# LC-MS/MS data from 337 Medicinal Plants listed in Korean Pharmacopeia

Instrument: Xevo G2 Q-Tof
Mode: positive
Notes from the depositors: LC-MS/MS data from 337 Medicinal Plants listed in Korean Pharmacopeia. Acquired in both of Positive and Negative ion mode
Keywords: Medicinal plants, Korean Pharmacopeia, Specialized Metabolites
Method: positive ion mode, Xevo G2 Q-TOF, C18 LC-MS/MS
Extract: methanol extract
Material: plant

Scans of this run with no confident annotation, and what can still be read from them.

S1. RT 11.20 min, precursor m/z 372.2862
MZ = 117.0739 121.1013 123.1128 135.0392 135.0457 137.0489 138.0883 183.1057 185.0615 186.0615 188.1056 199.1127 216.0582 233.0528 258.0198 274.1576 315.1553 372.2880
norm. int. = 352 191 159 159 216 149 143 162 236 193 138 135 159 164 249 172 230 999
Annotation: Fragments with one fitting formula: 121.1013 C9H13+. Formula: undetermined. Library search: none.

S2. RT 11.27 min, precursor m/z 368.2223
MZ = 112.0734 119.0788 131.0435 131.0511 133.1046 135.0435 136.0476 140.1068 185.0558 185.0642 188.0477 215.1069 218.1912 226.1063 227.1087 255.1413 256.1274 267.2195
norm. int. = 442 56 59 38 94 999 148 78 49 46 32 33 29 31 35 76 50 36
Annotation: Best ion formula, uncertain: C23H30NO3+. Estimated probability 0.58.
Annotated peaks: 135.0435 = C8H7O2+; 140.1068 = C8H14NO+

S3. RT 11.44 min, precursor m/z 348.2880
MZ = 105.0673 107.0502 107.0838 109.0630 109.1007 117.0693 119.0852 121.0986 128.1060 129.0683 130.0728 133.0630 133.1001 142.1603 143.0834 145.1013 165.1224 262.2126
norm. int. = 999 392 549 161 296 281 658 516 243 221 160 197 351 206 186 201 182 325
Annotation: Composition C22H38NO2+; not identified further. This scan alone may not settle the call.

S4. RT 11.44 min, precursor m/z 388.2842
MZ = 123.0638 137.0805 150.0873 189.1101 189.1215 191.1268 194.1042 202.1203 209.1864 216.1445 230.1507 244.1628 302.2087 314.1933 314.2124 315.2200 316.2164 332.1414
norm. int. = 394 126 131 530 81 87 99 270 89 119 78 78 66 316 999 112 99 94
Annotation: Best ion formula, uncertain: C24H38NO3+. Much of the strong signal is not assigned to this ion.

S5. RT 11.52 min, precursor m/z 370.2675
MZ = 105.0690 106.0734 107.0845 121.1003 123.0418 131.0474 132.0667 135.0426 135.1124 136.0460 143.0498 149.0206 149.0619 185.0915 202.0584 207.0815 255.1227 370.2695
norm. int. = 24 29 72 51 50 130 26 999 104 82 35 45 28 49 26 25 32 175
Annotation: Best ion formula, uncertain: C22H37NNaO2+. Another ion of the same compound would help confirm this. Estimated probability 0.80.
Annotated peaks: 107.0845 = C8H11+; 121.1003 = C9H13+; 123.0418 = C5H8NaO2+; 131.0474 = C9H7O+; 135.0426 = C8H7O2+; 185.0915 = C11H14NaO+; 370.2695 = C22H37NNaO2+ (precursor)

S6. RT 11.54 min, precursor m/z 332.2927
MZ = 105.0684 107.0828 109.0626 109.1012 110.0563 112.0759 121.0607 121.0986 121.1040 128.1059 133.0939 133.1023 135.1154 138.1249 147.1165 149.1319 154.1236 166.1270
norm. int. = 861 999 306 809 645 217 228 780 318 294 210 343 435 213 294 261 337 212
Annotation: Best ion formula, uncertain: C22H38NO+. This scan alone may not settle the call. Much of the strong signal is not assigned to this ion.

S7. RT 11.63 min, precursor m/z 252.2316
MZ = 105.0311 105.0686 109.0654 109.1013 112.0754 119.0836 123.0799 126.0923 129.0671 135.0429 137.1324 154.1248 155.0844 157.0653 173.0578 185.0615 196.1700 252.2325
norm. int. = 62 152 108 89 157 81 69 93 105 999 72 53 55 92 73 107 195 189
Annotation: Precursor loses C4H8 to 196.1700. Fragments with one fitting formula: 137.1324 C10H17+, 109.1013 C8H13+, 109.0654 C7H9O+. Formula: undetermined. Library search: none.

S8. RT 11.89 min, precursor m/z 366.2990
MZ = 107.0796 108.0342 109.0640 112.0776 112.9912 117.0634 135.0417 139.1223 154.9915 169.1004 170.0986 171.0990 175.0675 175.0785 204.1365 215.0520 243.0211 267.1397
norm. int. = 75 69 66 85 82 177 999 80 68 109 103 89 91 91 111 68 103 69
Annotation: Composition C22H40NO3+; not identified further. Much of the strong signal is not assigned to this ion.

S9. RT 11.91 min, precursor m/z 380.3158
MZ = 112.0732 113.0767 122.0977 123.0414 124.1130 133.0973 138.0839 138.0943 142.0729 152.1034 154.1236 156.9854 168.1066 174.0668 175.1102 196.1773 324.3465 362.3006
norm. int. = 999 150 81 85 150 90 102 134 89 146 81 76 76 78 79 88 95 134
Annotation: Best ion formula, uncertain: C23H42NO3+. Much of the strong signal is not assigned to this ion.

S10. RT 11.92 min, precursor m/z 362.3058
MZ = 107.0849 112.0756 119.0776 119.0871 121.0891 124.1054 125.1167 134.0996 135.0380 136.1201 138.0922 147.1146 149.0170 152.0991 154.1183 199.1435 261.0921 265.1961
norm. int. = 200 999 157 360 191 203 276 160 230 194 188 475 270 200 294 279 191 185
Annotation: Best ion formula, uncertain: C23H40NO2+. Another ion of the same compound would help confirm this. Much of the strong signal is not assigned to this ion.

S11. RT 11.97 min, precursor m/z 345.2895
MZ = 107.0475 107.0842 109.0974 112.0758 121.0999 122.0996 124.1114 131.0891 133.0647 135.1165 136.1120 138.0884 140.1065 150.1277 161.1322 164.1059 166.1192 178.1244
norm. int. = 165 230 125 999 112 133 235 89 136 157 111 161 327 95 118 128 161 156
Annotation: Fragments with one fitting formula: 161.1322 C12H17+, 150.1277 C10H16N+, 136.1120 C9H14N+, 135.1165 C10H15+, 124.1114 C8H14N+, 112.0758 C6H10NO+. Tentative formulas, best first: C22H37N2O+ 0.46. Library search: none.

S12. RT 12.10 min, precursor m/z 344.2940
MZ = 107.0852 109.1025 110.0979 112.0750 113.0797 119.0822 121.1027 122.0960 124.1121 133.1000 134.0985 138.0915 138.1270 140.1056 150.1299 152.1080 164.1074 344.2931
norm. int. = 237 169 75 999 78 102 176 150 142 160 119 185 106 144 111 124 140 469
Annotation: Ion C23H38NO+, likely [M+H]+ of C23H37NO; structure open. Estimated probability 0.89.
Annotated peaks: 107.0852 = C8H11+; 112.0750 = C6H10NO+; 122.0960 = C8H12N+; 124.1121 = C8H14N+; 133.1000 = C10H13+; 138.0915 = C8H12NO+; 138.1270 = C9H16N+; 140.1056 = C8H14NO+; 164.1074 = C10H14NO+; 344.2931 = C23H38NO+ (precursor)

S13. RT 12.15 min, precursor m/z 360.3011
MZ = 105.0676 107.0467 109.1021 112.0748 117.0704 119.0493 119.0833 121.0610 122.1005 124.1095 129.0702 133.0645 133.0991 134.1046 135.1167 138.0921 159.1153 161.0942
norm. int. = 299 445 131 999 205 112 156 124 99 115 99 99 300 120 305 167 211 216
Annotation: Fragments with one fitting formula: 135.1167 C10H15+, 129.0702 C10H9+, 117.0704 C9H9+. Tentative formulas, best first: C22H38N3O+ 0.10. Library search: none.

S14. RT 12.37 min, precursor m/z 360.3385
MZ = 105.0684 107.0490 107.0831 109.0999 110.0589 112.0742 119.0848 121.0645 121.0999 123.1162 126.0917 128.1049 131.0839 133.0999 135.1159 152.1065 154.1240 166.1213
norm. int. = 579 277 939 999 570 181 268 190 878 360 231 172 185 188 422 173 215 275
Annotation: Fragments with one fitting formula: 135.1159 C10H15+, 126.0917 C7H12NO+, 123.1162 C9H15+, 119.0848 C9H11+. Formula: undetermined. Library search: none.

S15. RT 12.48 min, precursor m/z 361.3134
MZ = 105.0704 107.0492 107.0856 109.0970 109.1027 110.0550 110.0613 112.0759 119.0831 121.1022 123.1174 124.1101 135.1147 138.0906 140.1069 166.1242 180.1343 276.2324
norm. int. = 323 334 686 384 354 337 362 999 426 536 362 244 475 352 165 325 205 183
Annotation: Fragments with one fitting formula: 123.1174 C9H15+, 112.0759 C6H10NO+, 107.0856 C8H11+, 105.0704 C8H9+. Formula: undetermined. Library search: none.

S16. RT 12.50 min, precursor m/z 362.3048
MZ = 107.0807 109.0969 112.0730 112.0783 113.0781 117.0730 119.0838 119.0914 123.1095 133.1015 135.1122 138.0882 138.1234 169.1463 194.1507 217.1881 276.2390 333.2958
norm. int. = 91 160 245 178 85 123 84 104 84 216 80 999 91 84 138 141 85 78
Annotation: Best ion formula, uncertain: C23H40NO2+. Much of the strong signal is not assigned to this ion.

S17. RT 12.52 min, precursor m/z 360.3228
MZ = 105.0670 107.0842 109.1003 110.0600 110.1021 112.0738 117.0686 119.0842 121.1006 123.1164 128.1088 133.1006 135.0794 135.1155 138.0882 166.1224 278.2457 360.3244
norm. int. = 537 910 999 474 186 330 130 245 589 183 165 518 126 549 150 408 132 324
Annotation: Tentatively the lipid FA 20:4 amide of isobutylamine (C24H41NO, [M+H]+). Estimated probability 0.74.
Annotated peaks: 107.0842 = C8H11+; 109.1003 = C8H13+; 110.0600 = C6H8NO+; 112.0738 = C6H10NO+; 117.0686 = C9H9+; 119.0842 = C9H11+; 121.1006 = C9H13+; 123.1164 = C9H15+; 133.1006 = C10H13+; 135.0794 = C9H11O+; 135.1155 = C10H15+; 166.1224 = C10H16NO+; 278.2457 = C18H32NO+; 360.3244 = C24H42NO+ (precursor)

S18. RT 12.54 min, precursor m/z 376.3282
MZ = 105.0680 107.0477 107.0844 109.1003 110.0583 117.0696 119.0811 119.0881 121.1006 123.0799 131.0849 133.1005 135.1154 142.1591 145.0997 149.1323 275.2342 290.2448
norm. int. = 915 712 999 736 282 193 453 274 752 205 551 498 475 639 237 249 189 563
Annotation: Fragments with one fitting formula: 149.1323 C11H17+, 142.1591 C9H20N+, 133.1005 C10H13+, 131.0849 C10H11+, 121.1006 C9H13+, 117.0696 C9H9+, 109.1003 C8H13+. Formula: undetermined. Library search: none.

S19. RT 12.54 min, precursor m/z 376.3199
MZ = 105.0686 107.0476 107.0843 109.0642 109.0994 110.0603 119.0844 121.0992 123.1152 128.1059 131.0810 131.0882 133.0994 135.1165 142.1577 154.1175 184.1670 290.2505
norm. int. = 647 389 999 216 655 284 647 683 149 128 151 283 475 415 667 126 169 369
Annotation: Best ion formula, uncertain: C24H42NO2+. Estimated probability 0.89.
Annotated peaks: 105.0686 = C8H9+; 107.0476 = C7H7O+; 107.0843 = C8H11+; 109.0642 = C7H9O+; 109.0994 = C8H13+; 110.0603 = C6H8NO+; 119.0844 = C9H11+; 121.0992 = C9H13+; 123.1152 = C9H15+; 128.1059 = C7H14NO+; 133.0994 = C10H13+; 135.1165 = C10H15+; 142.1577 = C9H20N+; 184.1670 = C11H22NO+

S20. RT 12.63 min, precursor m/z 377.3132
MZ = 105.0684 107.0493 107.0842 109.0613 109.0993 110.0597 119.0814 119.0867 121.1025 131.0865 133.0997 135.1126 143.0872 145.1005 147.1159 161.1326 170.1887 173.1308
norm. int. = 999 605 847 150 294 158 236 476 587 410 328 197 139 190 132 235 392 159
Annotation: Fragments with one fitting formula: 170.1887 C11H24N+, 161.1326 C12H17+, 147.1159 C11H15+, 145.1005 C11H13+. Tentative formulas, best first: C23H41N2O2+ 0.13. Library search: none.

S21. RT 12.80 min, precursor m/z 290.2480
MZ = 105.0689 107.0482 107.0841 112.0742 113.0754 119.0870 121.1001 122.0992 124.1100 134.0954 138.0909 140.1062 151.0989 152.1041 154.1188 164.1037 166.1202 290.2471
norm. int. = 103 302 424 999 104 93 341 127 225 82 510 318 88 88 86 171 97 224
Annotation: Tentatively the lipid FA 14:3 amide of piperidine (C19H31NO, [M+H]+). Estimated probability 0.62.
Annotated peaks: 105.0689 = C8H9+; 107.0482 = C7H7O+; 107.0841 = C8H11+; 112.0742 = C6H10NO+; 121.1001 = C9H13+; 124.1100 = C8H14N+; 134.0954 = C9H12N+; 138.0909 = C8H12NO+; 140.1062 = C8H14NO+; 166.1202 = C10H16NO+; 290.2471 = C19H32NO+ (precursor)

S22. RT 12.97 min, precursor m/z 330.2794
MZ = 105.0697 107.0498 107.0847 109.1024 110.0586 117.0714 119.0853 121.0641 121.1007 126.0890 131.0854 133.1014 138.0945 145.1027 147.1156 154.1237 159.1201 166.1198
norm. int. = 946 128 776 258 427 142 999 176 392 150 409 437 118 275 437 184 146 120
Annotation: Tentative formulas, best first: C22H36NO+ 0.72. Under C22H36NO+: fragment formulas: 147.1156 C11H15+, 133.1014 C10H13+, 131.0854 C10H11+, 121.1007 C9H13+, 121.0641 C8H9O+, 119.0853 C9H11+, 110.0586 C6H8NO+, 107.0847 C8H11+, 107.0498 C7H7O+, 105.0697 C8H9+. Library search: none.

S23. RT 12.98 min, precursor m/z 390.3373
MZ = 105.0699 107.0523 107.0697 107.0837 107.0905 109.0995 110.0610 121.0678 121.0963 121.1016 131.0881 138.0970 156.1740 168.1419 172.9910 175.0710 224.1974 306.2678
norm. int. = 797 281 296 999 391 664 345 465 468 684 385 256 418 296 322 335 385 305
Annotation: Fragments with one fitting formula: 156.1740 C10H22N+, 121.1016 C9H13+, 107.0697 C4H11O3+, 105.0699 C8H9+. Tentative formulas, best first: C25H44NO2+ 0.42. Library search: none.

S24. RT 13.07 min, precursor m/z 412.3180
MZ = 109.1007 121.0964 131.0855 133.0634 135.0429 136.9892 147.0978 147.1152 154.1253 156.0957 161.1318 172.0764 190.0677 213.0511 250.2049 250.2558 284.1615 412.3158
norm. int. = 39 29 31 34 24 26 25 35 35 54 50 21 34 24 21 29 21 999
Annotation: Fragments with one fitting formula: 161.1318 C12H17+, 131.0855 C10H11+, 109.1007 C8H13+. Formula: undetermined. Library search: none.

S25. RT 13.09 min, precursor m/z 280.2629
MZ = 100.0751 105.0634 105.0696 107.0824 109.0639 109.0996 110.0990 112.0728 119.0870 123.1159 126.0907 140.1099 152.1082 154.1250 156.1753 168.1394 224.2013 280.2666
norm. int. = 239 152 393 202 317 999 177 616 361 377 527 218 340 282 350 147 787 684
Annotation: Ion C18H34NO+, likely [M+H]+ of C18H33NO; structure open.
